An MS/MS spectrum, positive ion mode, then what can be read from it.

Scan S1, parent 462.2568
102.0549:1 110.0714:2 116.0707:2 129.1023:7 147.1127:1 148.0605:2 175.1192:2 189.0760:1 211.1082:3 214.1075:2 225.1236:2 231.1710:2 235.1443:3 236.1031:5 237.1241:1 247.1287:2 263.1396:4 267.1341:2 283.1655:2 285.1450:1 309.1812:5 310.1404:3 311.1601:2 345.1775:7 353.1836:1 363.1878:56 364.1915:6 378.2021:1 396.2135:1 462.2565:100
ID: Low-mass fragments fit 129.1023 C6H13N2O+. Formula candidates: C19H36N5O8+ 0.10. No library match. Elutes at 1.8 min.

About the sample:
Organism: Viridibacillus sp. OK051
MS platform: Q Exactive
Medium: R2A
Material: culture supernatant
Method: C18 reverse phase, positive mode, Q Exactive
Strain: Viridibacillus sp. OK051
Extract: methanol-water (1:1)
Study: Populus trees 153 microbial isolates
Tags: Populus tree, Plant-microbiome
